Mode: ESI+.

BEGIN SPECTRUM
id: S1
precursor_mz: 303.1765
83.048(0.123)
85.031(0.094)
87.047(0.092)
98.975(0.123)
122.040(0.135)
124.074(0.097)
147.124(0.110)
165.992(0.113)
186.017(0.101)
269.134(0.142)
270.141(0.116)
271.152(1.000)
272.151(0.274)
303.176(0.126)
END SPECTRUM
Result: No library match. No confident formula. Neutral losses: CH4O to 271.152. Fragments with one fitting formula: 147.124 C5H15N4O+. RT = 3.4 min

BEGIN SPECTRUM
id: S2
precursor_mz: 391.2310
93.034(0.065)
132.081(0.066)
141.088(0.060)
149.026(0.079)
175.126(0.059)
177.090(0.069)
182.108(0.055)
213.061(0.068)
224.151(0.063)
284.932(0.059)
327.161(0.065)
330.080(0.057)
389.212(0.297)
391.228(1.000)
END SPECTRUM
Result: Best ion formula, uncertain: C15H31N6O6+. The call may need more than this one scan. RT = 3.4 min

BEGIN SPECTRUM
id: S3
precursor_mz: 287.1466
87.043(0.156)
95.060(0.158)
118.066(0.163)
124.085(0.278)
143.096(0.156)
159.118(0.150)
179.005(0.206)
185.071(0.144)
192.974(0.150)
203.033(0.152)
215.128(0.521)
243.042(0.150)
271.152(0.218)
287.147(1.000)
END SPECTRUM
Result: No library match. No confident formula. Fragments with one fitting formula: 159.118 C12H15+, 118.066 C8H8N+, 95.060 C5H7N2+, 87.043 C4H7O2+. RT = 3.3 min

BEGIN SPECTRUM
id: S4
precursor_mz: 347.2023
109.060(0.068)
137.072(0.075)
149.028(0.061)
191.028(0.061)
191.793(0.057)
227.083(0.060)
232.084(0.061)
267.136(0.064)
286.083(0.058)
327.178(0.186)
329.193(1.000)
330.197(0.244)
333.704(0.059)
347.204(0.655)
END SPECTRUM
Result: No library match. No confident formula. Neutral losses: H2O to 329.193. RT = 3.5 min

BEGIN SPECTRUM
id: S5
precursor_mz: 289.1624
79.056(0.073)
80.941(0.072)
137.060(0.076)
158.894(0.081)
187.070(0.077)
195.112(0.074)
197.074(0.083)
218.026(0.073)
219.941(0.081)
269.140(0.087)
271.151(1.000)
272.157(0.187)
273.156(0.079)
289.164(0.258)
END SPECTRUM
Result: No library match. No confident formula. Neutral losses: H2O to 271.151. RT = 3.0 min

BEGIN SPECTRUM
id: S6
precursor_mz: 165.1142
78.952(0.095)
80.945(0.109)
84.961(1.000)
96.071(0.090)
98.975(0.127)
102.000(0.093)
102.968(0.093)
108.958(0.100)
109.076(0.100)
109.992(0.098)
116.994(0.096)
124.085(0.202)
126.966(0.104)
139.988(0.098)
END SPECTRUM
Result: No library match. No confident formula. Fragments with one fitting formula: 109.076 C6H9N2+. RT = 0.2 min

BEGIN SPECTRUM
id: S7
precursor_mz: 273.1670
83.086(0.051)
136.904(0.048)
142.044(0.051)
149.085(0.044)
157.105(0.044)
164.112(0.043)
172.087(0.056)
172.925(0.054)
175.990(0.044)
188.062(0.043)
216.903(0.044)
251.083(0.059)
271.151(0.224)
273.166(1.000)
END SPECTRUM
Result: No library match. No confident formula. Fragments with one fitting formula: 83.086 C6H11+. RT = 3.2 min

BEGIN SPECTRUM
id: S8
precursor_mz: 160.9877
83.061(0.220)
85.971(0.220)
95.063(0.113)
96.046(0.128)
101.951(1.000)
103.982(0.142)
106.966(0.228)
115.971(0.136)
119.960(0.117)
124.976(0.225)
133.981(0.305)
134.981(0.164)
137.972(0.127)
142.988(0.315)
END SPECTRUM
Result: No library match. No confident formula. RT = 0.3 min

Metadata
Acquired on: maXis
Study design: Bacillus subtilis and Bacillus pumilus were inoculated with maize seed coat in soil and agar, and the rhizosphere was extracted with 80% methanol. The design compares inoculated samples with an LB-only control and soil-and-agar background.
Preparation in this study: Rhizosphere extracted with 80% methanol; maXis QTOF, C18 column, positive mode, 5 µL injection.
Method: C18 column, positive mode, maXis
Extract: 80% methanol
Run type: medium control
Title: 2015 10 05 BacilliInteractions
Accession: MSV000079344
